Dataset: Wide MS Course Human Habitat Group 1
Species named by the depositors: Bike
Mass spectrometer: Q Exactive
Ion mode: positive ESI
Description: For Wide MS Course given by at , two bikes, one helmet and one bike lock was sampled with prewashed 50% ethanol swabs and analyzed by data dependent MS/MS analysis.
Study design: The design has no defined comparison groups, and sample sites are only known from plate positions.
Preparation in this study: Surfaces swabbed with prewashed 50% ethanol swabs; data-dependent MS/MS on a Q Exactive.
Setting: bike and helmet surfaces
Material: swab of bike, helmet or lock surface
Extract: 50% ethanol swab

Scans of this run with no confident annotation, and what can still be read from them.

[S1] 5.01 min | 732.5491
89.0602 / 242 [C4H9O2+], 99.0809 / 81 [C6H11O+], 115.0756 / 220 [C6H11O2+], 117.0912 / 1000 [C6H13O2+], 125.0962 / 102 [C8H13O+], 133.0860 / 119 [C6H13O3+], 175.1328 / 427 [C9H19O3+], 227.1273 / 115 [C12H19O4+],
233.1745 / 154 [C12H25O4+], 447.3466 / 96
Interpretation: [M+NH4]+ of C36H74O13; best candidate, uncertain: PPG (12), CC(O)COC(C)COC(C)COC(C)COC(C)COC(C)COC(C)COC(C)COC(C)COC(C)COC(C)COC(C)CO. Class: Organooxygen compounds.
Possible structures for C36H74O13 [M+NH4]+ (probability): PPG (12), CC(O)COC(C)COC(C)COC(C)COC(C)COC(C)COC(C)COC(C)COC(C)COC(C)COC(C)COC(C)CO (0.69) | OCCCOCCCOCCCOCCCOCCCOCCCOCCCOCCCOCCCOCCCOCCCOCCCO (0.05) | something else (0.26)

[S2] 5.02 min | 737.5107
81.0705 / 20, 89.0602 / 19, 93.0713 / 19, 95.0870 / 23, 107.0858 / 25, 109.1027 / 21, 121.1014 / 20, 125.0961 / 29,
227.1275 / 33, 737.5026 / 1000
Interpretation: Small ions: 125.0961 C8H13O+, 107.0858 C8H11+, 89.0602 C4H9O2+, 81.0705 C6H9+. Commonly read as 89.0602 (polyethylene glycol unit), though other structures fit. No formula scored well. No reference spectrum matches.

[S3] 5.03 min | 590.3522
95.0860 / 269 [C7H11+], 97.1016 / 370 [C7H13+], 107.0859 / 271 [C8H11+], 109.1015 / 290 [C8H13+], 125.0962 / 615 [C8H13O+], 189.1119 / 570 [C9H17O4+], 199.1328 / 308 [C11H19O3+], 213.1152 / 330 [C14H15NO+•],
227.1274 / 1000 [C12H19O4+], 385.2217 / 328 [C20H33O7+]
Interpretation: Best ion formula, uncertain: C29H52NO11+. A better scan would help confirm this.

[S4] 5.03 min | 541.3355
89.0602 / 534 [C4H9O2+], 97.1016 / 617 [C7H13+], 107.0859 / 292 [C8H11+], 109.1015 / 770 [C8H13+], 125.0962 / 1000 [C8H13O+], 189.1120 / 866 [C9H17O4+], 227.1275 / 567 [C12H19O4+], 369.2271 / 478 [C20H33O6+ (loss of C7H17NaO3)],
399.2375 / 346 [C21H35O7+ (loss of C6H15NaO2)], 541.3419 / 328
Interpretation: Best ion formula, uncertain: C27H50NaO9+. The call may need more than this one scan.
Possible structures for C27H50O9 [M+Na]+ (probability): CCCCCCCCC(CC(=O)O)OC(=O)CC(CCCCCCC)OC1OC(C)C(O)C(O)C1O (in silico) (0.08) | CCCCCCCC(CC(=O)OC)OC(=O)CC(CCCCCCC)OC1OC(C)C(O)C(O)C1O (in silico) (0.03) | something else (0.89)

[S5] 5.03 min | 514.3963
85.1017 / 218 [C6H13+], 89.0602 / 1000 [C4H9O2+], 117.0911 / 61 [C6H13O2+], 133.0860 / 589 [C6H13O3+], 171.1743 / 54 [C11H23O+], 177.1122 / 204 [C8H17O4+], 215.2003 / 89 [C13H27O2+], 371.2267 / 61 [C16H35O9+ (loss of C9H21N)],
447.3465 / 56, 497.3687 / 85 [C25H53O9+ (loss of NH3)]
Interpretation: [M+NH4]+ of C25H52O9; best candidate, uncertain: CCCCCCCCCOCCOCCOCCOCCOCCOCCOCCOCCO. Class: Organooxygen compounds.
Possible structures for C25H52O9 [M+NH4]+ (probability): CCCCCCCCCOCCOCCOCCOCCOCCOCCOCCOCCO (0.62) | something else (0.38)

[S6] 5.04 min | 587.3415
89.0602 / 257 [C4H9O2+], 97.1016 / 459 [C7H13+], 107.0858 / 258 [C8H11+], 109.1015 / 354 [C8H13+], 125.0962 / 741 [C8H13O+], 189.1120 / 638 [C9H17O4+], 227.1275 / 1000 [C12H19O4+], 397.2214 / 232 [C21H33O7+ (loss of C9H18O4)],
399.2378 / 447 [C21H35O7+ (loss of C9H16O4)], 569.3307 / 213 [C30H49O10+ (loss of H2O)]
Interpretation: Best ion formula, uncertain: C30H51O11+.

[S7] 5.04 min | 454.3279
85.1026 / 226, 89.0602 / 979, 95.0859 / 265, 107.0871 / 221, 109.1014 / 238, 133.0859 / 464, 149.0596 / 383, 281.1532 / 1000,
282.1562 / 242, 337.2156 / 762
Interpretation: Small ions: 133.0859 C6H13O3+, 109.1014 C8H13+, 95.0859 C7H11+, 89.0602 C4H9O2+. Commonly read as 133.0859 (polyethylene glycol unit), 89.0602 (polyethylene glycol unit), though other structures fit. Ranked ion formulas (unconfirmed): C22H49NO6P+ 0.19. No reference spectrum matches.

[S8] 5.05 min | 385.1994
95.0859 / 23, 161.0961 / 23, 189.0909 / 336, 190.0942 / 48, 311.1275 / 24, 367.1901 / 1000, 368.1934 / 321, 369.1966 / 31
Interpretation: C21H30NaO5+; most likely C21H30O5 as [M+Na]+. No structure assigned.

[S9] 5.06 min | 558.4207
85.1017 / 184 [C6H13+], 87.0445 / 66 [C4H7O2+], 89.0602 / 1000 [C4H9O2+], 90.0634 / 44, 117.0912 / 71 [C6H13O2+], 133.0859 / 553 [C6H13O3+], 177.1120 / 174 [C8H17O4+], 215.2003 / 83 [C13H27O2+],
259.2265 / 51 [C15H31O3+], 541.3959 / 59 [C27H57O10+ (loss of NH3)]
Interpretation: [M+NH4]+ of C27H56O10; best candidate, uncertain: CCCCCCCCCOCCOCCOCCOCCOCCOCCOCCOCCOCCO. Class: Organooxygen compounds.
Possible structures for C27H56O10 [M+NH4]+ (probability): CCCCCCCCCOCCOCCOCCOCCOCCOCCOCCOCCOCCO (0.69) | something else (0.31)

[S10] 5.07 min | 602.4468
85.1017 / 189 [C6H13+], 89.0602 / 1000 [C4H9O2+], 97.1016 / 155 [C7H13+], 125.0962 / 254 [C8H13O+], 133.0859 / 572 [C6H13O3+], 177.1120 / 188 [C8H17O4+], 189.1120 / 272 [C9H17O4+], 227.1275 / 489 [C12H19O4+],
399.2374 / 232, 569.3315 / 142
Interpretation: Best ion formula, uncertain: C29H64NO11+.
Possible structures for C29H60O11 [M+NH4]+ (probability): CCCCCCCCCOCCOCCOCCOCCOCCOCCOCCOCCOCCOCCO (0.38) | something else (0.62)

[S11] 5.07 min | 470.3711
85.1017 / 209 [C6H13+], 89.0602 / 1000 [C4H9O2+], 90.0635 / 50, 133.0859 / 559 [C6H13O3+], 177.1120 / 162 [C8H17O4+], 215.2003 / 95 [C13H27O2+], 259.2267 / 58, 327.2006 / 92 [C14H31O8+ (loss of C9H21N)],
453.3408 / 186 [C23H49O8+ (loss of NH3)], 454.3448 / 63
Interpretation: [M+NH4]+ of C23H48O8; best candidate, uncertain: CCCCCCCCCOCCOCCOCCOCCOCCOCCOCCO. Class: Organooxygen compounds.
Possible structures for C23H48O8 [M+NH4]+ (probability): CCCCCCCCCOCCOCCOCCOCCOCCOCCOCCO (0.61) | something else (0.39)

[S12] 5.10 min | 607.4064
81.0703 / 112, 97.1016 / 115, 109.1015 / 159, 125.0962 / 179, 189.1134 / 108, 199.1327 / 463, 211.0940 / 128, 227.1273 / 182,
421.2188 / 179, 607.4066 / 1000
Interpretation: Small ions: 125.0962 C8H13O+, 109.1015 C8H13+, 97.1016 C7H13+, 81.0703 C6H9+. No formula scored well. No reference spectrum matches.

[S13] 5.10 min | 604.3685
97.1016 / 340 [C7H13+], 107.0859 / 155 [C8H11+], 109.1014 / 282 [C8H13+], 125.0962 / 548 [C8H13O+], 189.1120 / 589 [C9H17O4+], 227.1275 / 1000 [C12H19O4+], 397.2217 / 287 [C21H33O7+], 399.2374 / 491 [C21H35O7+],
415.2318 / 265 [C21H35O8+ (loss of C9H19NO3)], 569.3317 / 246 [C30H49O10+ (loss of H2O + NH3)]
Interpretation: Best ion formula, uncertain: C30H54NO11+.

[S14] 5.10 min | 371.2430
81.0705 / 153 [C6H9+], 83.0861 / 166 [C6H11+], 93.0703 / 195 [C7H9+], 97.1016 / 388 [C7H13+], 107.0858 / 179 [C8H11+], 109.1014 / 208 [C8H13+], 125.0962 / 516 [C8H13O+], 127.1117 / 274 [C8H15O+],
189.1119 / 308 [C9H17O4+ (loss of C11H18O2)], 371.2411 / 1000 [C20H35O6+ precursor]
Interpretation: C20H35O6+; most likely C20H34O6 as [M+H]+. No structure assigned.

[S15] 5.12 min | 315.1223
105.0338 / 198 [C7H5O+], 149.0596 / 1000 [C9H9O2+ (loss of C9H10O3)], 150.0629 / 121, 298.2737 / 51
Interpretation: [M+H]+ of C18H18O5; probably Diethylene glycol dibenzoate, O=C(OCCOCCOC(=O)c1ccccc1)c1ccccc1 or a near isomer.
Possible structures for C18H18O5 [M+H]+ (probability): Diethylene glycol dibenzoate, O=C(OCCOCCOC(=O)c1ccccc1)c1ccccc1 (0.42) | something else (0.58)

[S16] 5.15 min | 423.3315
81.0705 / 74 [C6H9+], 83.0861 / 110 [C6H11+], 85.1017 / 427 [C6H13+], 89.0602 / 1000 [C4H9O2+], 95.0860 / 71 [C7H11+], 133.0860 / 553 [C6H13O3+], 177.1121 / 142 [C8H17O4+], 239.1485 / 58 [C10H23O6+ (loss of C12H24O)],
283.1748 / 78 [C12H27O7+ (loss of C10H20)], 379.3054 / 78 [C20H43O6+ (loss of C2H4O)]
Interpretation: [M+H]+ of C22H46O7; a weak lead is CCCCCCCCCCOCCOCCOCCOCCOCCOCCO or something close to it. Class: Organooxygen compounds.
Possible structures for C22H46O7 [M+H]+ (probability): CCCCCCCCCCOCCOCCOCCOCCOCCOCCO (0.60) | CCCCCC(CCC)COCCOCCOCCOCCOCCOCCO (0.05) | something else (0.35)

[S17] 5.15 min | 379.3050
83.0861 / 104 [C6H11+], 85.1017 / 447 [C6H13+], 89.0602 / 1000 [C4H9O2+], 133.0860 / 608 [C6H13O3+], 174.1274 / 160, 175.0155 / 245, 177.1127 / 93 [C8H17O4+], 239.1489 / 151 [C10H23O6+ (loss of C10H20)],
296.1392 / 276, 325.1538 / 126
Interpretation: [M+H]+ of C20H42O6; a weak lead is 2-[2-[2-[2-(2-decoxyethoxy)ethoxy]ethoxy]ethoxy]ethanol, CCCCCCCCCCOCCOCCOCCOCCOCCO or something close to it. Class: Organooxygen compounds.
Possible structures for C20H42O6 [M+H]+ (probability): 2-[2-[2-[2-(2-decoxyethoxy)ethoxy]ethoxy]ethoxy]ethanol, CCCCCCCCCCOCCOCCOCCOCCOCCO (0.59) | CCCCCCC(C)CCOCCOCCOCCOCCOCCO (0.06) | something else (0.35)

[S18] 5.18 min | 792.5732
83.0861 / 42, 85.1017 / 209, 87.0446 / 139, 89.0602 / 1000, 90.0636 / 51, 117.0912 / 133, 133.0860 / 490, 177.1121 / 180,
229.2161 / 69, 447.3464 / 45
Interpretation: Small ions: 133.0860 C6H13O3+, 117.0912 C6H13O2+, 89.0602 C4H9O2+, 87.0446 C4H7O2+, 85.1017 C6H13+. Commonly read as 133.0860 (polyethylene glycol unit), 89.0602 (polyethylene glycol unit), though other structures fit. No formula scored well. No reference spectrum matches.

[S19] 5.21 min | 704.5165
83.0861 / 41 [C6H11+], 85.1017 / 240 [C6H13+], 87.0446 / 112 [C4H7O2+], 89.0602 / 1000 [C4H9O2+], 90.0635 / 41, 117.0912 / 100 [C6H13O2+], 133.0860 / 535 [C6H13O3+], 177.1121 / 178 [C8H17O4+],
229.2160 / 73 [C14H29O2+], 273.2422 / 47 [C16H33O3+]
Interpretation: [M+NH4]+ of C34H70O13; a weak lead is CCCCCCCCCCOCCOCCOCCOCCOCCOCCOCCOCCOCCOCCOCCOCCO or something close to it. Class: Organooxygen compounds.
Possible structures for C34H70O13 [M+NH4]+ (probability): CCCCCCCCCCOCCOCCOCCOCCOCCOCCOCCOCCOCCOCCOCCOCCO (0.54) | something else (0.46)

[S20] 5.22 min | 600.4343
85.1017 / 88 [C6H13+], 87.0446 / 41 [C4H7O2+], 89.0602 / 479 [C4H9O2+], 111.0443 / 40, 129.0547 / 45 [C6H9O3+], 133.0860 / 235 [C6H13O3+], 171.1379 / 1000 [C10H19O2+], 172.1411 / 121,
177.1121 / 65 [C8H17O4+], 201.1120 / 61 [C10H17O4+]
Interpretation: C29H62NO11+; most likely C29H58O11 as [M+NH4]+. No structure assigned. A better scan would help confirm this.

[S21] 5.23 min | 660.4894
85.1017 / 230 [C6H13+], 87.0445 / 85 [C4H7O2+], 89.0602 / 1000 [C4H9O2+], 90.0635 / 45, 117.0912 / 99 [C6H13O2+], 133.0860 / 542 [C6H13O3+], 177.1121 / 171 [C8H17O4+], 221.1380 / 41 [C10H21O5+],
229.2161 / 72 [C14H29O2+], 273.2425 / 40
Interpretation: [M+NH4]+ of C32H66O12; a weak lead is CCCCCCCCCCOCCOCCOCCOCCOCCOCCOCCOCCOCCOCCOCCO or something close to it. Class: Organooxygen compounds.
Possible structures for C32H66O12 [M+NH4]+ (probability): CCCCCCCCCCOCCOCCOCCOCCOCCOCCOCCOCCOCCOCCOCCO (0.58) | something else (0.42)

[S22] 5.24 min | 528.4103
85.1017 / 241 [C6H13+], 87.0446 / 48 [C4H7O2+], 89.0602 / 1000 [C4H9O2+], 117.0912 / 61 [C6H13O2+], 133.0860 / 569 [C6H13O3+], 177.1120 / 186 [C8H17O4+], 229.2161 / 86 [C14H29O2+], 273.2422 / 54 [C16H33O3+],
371.2274 / 53 [C16H35O9+ (loss of C10H23N)], 511.3841 / 106 [C26H55O9+ (loss of NH3)]
Interpretation: [M+NH4]+ of C26H54O9; a weak lead is CCCCCCCCCCOCCOCCOCCOCCOCCOCCOCCOCCO or something close to it. Class: Organooxygen compounds.
Possible structures for C26H54O9 [M+NH4]+ (probability): CCCCCCCCCCOCCOCCOCCOCCOCCOCCOCCOCCO (0.69) | something else (0.31)

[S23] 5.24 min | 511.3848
85.1017 / 76 [C6H13+], 89.0602 / 385 [C4H9O2+], 133.0859 / 180 [C6H13O3+], 171.1378 / 1000 [C10H19O2+], 172.1411 / 63, 177.1120 / 52 [C8H17O4+], 453.3052 / 23
Interpretation: Best ion formula, uncertain: C26H55O9+.

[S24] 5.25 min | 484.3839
85.1017 / 234 [C6H13+], 89.0602 / 1000 [C4H9O2+], 117.0912 / 53 [C6H13O2+], 133.0859 / 558 [C6H13O3+], 177.1120 / 172 [C8H17O4+], 229.2159 / 77 [C14H29O2+], 273.2419 / 57, 327.2008 / 90 [C14H31O8+ (loss of C10H23N)],
467.3578 / 141 [C24H51O8+ (loss of NH3)], 468.3609 / 52
Interpretation: [M+NH4]+ of C24H50O8; a weak lead is CCCCCCCCCCOCCOCCOCCOCCOCCOCCOCCO or something close to it. Class: Organooxygen compounds.
Possible structures for C24H50O8 [M+NH4]+ (probability): CCCCCCCCCCOCCOCCOCCOCCOCCOCCOCCO (0.66) | something else (0.34)

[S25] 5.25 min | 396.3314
85.1017 / 247 [C6H13+], 89.0602 / 1000 [C4H9O2+], 90.0634 / 48, 133.0860 / 552 [C6H13O3+], 151.0965 / 41 [C6H15O4+], 177.1120 / 115 [C8H17O4+], 229.2160 / 63, 239.1487 / 243 [C10H23O6+ (loss of C10H23N)],
379.3052 / 267 [C20H43O6+ (loss of NH3)], 380.3086 / 88
Interpretation: [M+NH4]+ of C20H42O6; a weak lead is 2-[2-[2-[2-(2-decoxyethoxy)ethoxy]ethoxy]ethoxy]ethanol, CCCCCCCCCCOCCOCCOCCOCCOCCO or something close to it. Class: Organooxygen compounds.
Possible structures for C20H42O6 [M+NH4]+ (probability): 2-[2-[2-[2-(2-decoxyethoxy)ethoxy]ethoxy]ethoxy]ethanol, CCCCCCCCCCOCCOCCOCCOCCOCCO (0.51) | CCCCC(C)CCCCOCCOCCOCCOCCOCCO (0.06) | CCCCCCC(C)CCOCCOCCOCCOCCOCCO (0.05) | CC(C)CCCCCCCOCCOCCOCCOCCOCCO (0.04) | CCCCCC(C)CCCOCCOCCOCCOCCOCCO (0.04) | something else (0.30)

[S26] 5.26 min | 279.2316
81.0705 / 996 [C6H9+ (loss of C12H22O2)], 93.0704 / 123 [C7H9+ (loss of C11H22O2)], 95.0860 / 1000 [C7H11+ (loss of C11H20O2)], 107.0859 / 125 [C8H11+ (loss of C10H20O2)], 109.1015 / 416 [C8H13+ (loss of C10H18O2)], 121.1013 / 117, 123.1170 / 269 [C9H15+ (loss of C9H16O2)], 137.1325 / 177 [C10H17+ (loss of C8H14O2)],
173.1325 / 123, 279.2316 / 341 [C18H31O2+ precursor]
Interpretation: Likely the lipid FA 18:3 (C18H30O2, [M+H]+).

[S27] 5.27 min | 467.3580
85.1017 / 60 [C6H13+], 89.0602 / 265 [C4H9O2+], 95.0860 / 25, 133.0860 / 146 [C6H13O3+], 171.1379 / 1000 [C10H19O2+], 172.1412 / 62, 177.1120 / 38, 213.1846 / 29,
283.1724 / 26, 409.2780 / 24
Interpretation: Ion formula C24H51O8+; adduct and structure open. Class: Organooxygen compounds. A better scan would help confirm this.

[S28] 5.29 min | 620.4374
87.0446 / 178 [C4H7O2+], 89.0602 / 1000 [C4H9O2+], 121.0650 / 241 [C8H9O+], 133.0860 / 695 [C6H13O3+], 147.0804 / 147 [C10H11O+], 165.0910 / 190 [C10H13O2+], 177.1124 / 217 [C8H17O4+], 233.1899 / 248 [C16H25O+],
277.2160 / 353 [C18H29O2+], 603.4100 / 171 [C32H59O10+ (loss of NH3)]
Interpretation: [M+NH4]+ of C32H58O10; best candidate, uncertain: Igepal CA, CC(C)(C)CC(C)(C)c1ccc(OCCOCCOCCOCCOCCOCCOCCOCCOCCO)cc1. Class: Benzene and substituted derivatives.
Possible structures for C32H58O10 [M+NH4]+ (probability): Igepal CA, CC(C)(C)CC(C)(C)c1ccc(OCCOCCOCCOCCOCCOCCOCCOCCOCCO)cc1 (0.55) | CCCCCCCCc1ccc(OCCOCCOCCOCCOCCOCCOCCOCCOCCO)cc1 (0.13) | something else (0.32)

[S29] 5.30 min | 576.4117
89.0602 / 1000 [C4H9O2+], 121.0649 / 325 [C8H9O+], 133.0860 / 763 [C6H13O3+], 147.0804 / 157 [C10H11O+], 165.0910 / 240 [C10H13O2+], 177.1122 / 254 [C8H17O4+], 233.1898 / 292 [C16H25O+], 277.2159 / 408 [C18H29O2+],
447.2588 / 154 [C22H39O9+ (loss of C8H19N)], 559.3864 / 193 [C30H55O9+ (loss of NH3)]
Interpretation: [M+NH4]+ of C30H54O9; a weak lead is CCCCCCCCc1ccc(OCCOCCOCCOCCOCCOCCOCCOCCO)cc1 or something close to it. Class: Benzene and substituted derivatives.
Possible structures for C30H54O9 [M+NH4]+ (probability): Anapoe-X-114, CC(C)(C)CC(C)(C)c1ccc(OCCOCCOCCOCCOCCOCCOCCOCCO)cc1 (0.30) | CCCCCCCCc1ccc(OCCOCCOCCOCCOCCOCCOCCOCCO)cc1 (0.11) | something else (0.59)

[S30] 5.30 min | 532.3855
89.0602 / 1000, 121.0649 / 454 [C8H9O+], 133.0859 / 747, 165.0909 / 325 [C10H13O2+], 177.1121 / 238, 209.1170 / 157 [C12H17O3+], 233.1896 / 308 [C16H25O+ from *CCOc1ccc(C(C)(C)CC(C)(C)C)cc1], 277.2159 / 406 [C18H29O2+ from *CCOCCOc1ccc(C(C)(C)CC(C)(C)C)cc1],
403.2324 / 297 [C20H35O8+ from *c1ccc(OCCOCCOCCOCCOCCOCCOCCO)cc1], 515.3582 / 317 [C28H51O8+ (loss of NH3)]
Interpretation: [M+NH4]+ of C28H50O8, probably CC(C)(C)CC(C)(C)c1ccc(OCCOCCOCCOCCOCCOCCOCCO)cc1. Class: Benzene and substituted derivatives.
Possible structures for C28H50O8 [M+NH4]+ (probability): CC(C)(C)CC(C)(C)c1ccc(OCCOCCOCCOCCOCCOCCOCCO)cc1 (0.76) | something else (0.24)

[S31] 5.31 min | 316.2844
81.0704 / 145 [C6H9+], 83.0860 / 143 [C6H11+], 88.0399 / 190 [C3H6NO2+], 95.0859 / 200 [C7H11+], 121.1013 / 158, 149.0596 / 358, 150.0631 / 314, 298.2737 / 1000 [C18H36NO2+ (loss of H2O)],
299.2773 / 253, 316.2840 / 312 [C18H38NO3+ precursor]
Interpretation: C18H38NO3+; most likely C18H37NO3 as [M+H]+. No structure assigned.

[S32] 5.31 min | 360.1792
105.0337 / 460 [C7H5O+], 106.0370 / 41, 163.0751 / 1000 [C10H11O2+ (loss of C10H15NO3)], 164.0785 / 137
Interpretation: [M+NH4]+ of C20H22O5; best candidate, uncertain: Di(propylene glycol) dibenzoate, CC(COCC(C)OC(=O)c1ccccc1)OC(=O)c1ccccc1. Class: Benzene and substituted derivatives.
Possible structures for C20H22O5 [M+NH4]+ (probability): Di(propylene glycol) dibenzoate, CC(COCC(C)OC(=O)c1ccccc1)OC(=O)c1ccccc1 (0.63) | 2-(2-benzoyloxypropoxy)propyl benzoate, CC(COC(=O)c1ccccc1)OCC(C)OC(=O)c1ccccc1 (0.14) | 2-(1-benzoyloxypropan-2-yloxy)propyl benzoate, CC(COC(=O)c1ccccc1)OC(C)COC(=O)c1ccccc1 (0.06) | 3-(3-benzoyloxypropoxy)propyl benzoate, O=C(OCCCOCCCOC(=O)c1ccccc1)c1ccccc1 (0.04) | something else (0.13)

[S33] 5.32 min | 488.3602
89.0602 / 1000, 95.0859 / 215 [C7H11+], 121.0649 / 462 [C8H9O+], 133.0859 / 555, 165.0908 / 361 [C10H13O2+], 233.1894 / 219 [C16H25O+], 277.2157 / 308, 359.2059 / 481 [C18H31O7+ (loss of C8H19N)],
421.2321 / 268, 471.3305 / 292 [C26H47O7+ (loss of NH3)]
Interpretation: [M+NH4]+ of C26H46O7; best candidate, uncertain: CC(C)(C)CC(C)(C)c1ccc(OCCOCCOCCOCCOCCOCCO)cc1. A better scan would help confirm this.
Possible structures for C26H46O7 [M+NH4]+ (probability): CC(C)(C)CC(C)(C)c1ccc(OCCOCCOCCOCCOCCOCCO)cc1 (0.65) | something else (0.35)

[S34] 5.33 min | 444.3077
83.0860 / 190 [C6H11+], 89.0602 / 171 [C4H9O2+], 98.9845 / 107 [H4O4P+], 101.0964 / 311 [C6H13O+], 143.0104 / 121 [C2H8O5P+], 199.0728 / 1000 [C6H16O5P+], 299.1614 / 701 [C12H28O6P+ (loss of C8H19NO)], 300.1648 / 118,
399.2502 / 402 [C18H40O7P+ (loss of C2H7N)], 400.2537 / 110
Interpretation: C20H47NO7P+; most likely C20H43O7P as [M+NH4]+. No structure assigned.
Possible structures for C20H43O7P [M+NH4]+ (probability): CCCCCCOCCOP(=O)(OCCOCCCC)OCCOCCCC (in silico) (0.10) | something else (0.90)
